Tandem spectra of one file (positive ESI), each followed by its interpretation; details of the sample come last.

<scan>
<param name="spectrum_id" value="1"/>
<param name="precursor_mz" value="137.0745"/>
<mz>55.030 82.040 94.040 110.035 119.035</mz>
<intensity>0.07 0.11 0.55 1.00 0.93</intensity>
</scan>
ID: No annotation. The spectrum may be mixed. RT = 0.8 min Collision energy 40.

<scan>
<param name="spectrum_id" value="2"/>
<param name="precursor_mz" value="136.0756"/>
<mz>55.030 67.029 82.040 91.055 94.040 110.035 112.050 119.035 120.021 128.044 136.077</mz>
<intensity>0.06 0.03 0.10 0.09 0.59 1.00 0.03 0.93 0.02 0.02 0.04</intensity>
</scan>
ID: The ion is C8H10NO+. This scan alone may not settle the call. Some main peaks are unassigned, so the spectrum may be mixed. RT = 0.9 min Collision energy 40.

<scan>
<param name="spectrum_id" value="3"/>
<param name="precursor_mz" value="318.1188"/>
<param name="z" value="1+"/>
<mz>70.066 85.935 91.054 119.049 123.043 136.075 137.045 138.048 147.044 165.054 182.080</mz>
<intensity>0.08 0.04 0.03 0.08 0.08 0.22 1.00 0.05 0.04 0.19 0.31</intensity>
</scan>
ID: Unassigned. RT = 0.9 min Collision energy 40.

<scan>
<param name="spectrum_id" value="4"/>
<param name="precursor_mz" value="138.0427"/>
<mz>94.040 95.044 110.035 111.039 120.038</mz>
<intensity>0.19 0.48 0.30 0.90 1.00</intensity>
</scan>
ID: Small ions: 110.035 C4H4N3O+, 94.040 C4H4N3+. The spectrum may be mixed. RT = 0.9 min Collision energy 40.

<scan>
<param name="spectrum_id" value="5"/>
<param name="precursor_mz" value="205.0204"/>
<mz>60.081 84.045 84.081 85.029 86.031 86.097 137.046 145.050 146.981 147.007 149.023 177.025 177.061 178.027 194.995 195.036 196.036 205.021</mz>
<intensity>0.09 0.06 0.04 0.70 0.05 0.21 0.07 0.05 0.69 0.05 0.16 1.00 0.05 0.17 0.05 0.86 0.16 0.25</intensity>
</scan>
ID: Precursor loses CO to 177.025. Small ions: 85.029 C4H5O2+. RT = 0.9 min Collision energy 40.

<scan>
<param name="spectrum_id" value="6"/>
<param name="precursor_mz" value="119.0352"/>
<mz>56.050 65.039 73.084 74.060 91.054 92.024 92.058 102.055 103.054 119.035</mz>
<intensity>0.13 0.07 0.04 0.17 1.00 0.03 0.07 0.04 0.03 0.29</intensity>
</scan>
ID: Small ions: 65.039 C5H5+, 56.050 C3H6N+. The spectrum may be mixed. RT = 0.9 min Collision energy 40.

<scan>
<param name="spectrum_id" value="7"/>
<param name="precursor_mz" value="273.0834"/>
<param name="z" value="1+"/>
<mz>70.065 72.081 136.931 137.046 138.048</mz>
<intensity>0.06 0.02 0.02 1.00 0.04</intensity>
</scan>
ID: Tentative composition C10H9N8O2+. RT = 0.9 min Collision energy 40.

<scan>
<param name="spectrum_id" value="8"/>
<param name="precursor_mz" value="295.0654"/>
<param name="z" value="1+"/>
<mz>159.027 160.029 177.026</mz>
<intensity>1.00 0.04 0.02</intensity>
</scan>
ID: Tentative composition C10H8N8NaO2+. RT = 0.9 min Collision energy 40.

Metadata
Organism or sample type: Homo sapiens
Mass spectrometer: Thermo Orbitrap Exploris 120
This injection: material: whole blood; method: positive ion mode, C18; chromatography: Reversed phase; ACQUITY UPLC BEH C18 (100 x 2.1mm,1.7um)
Project: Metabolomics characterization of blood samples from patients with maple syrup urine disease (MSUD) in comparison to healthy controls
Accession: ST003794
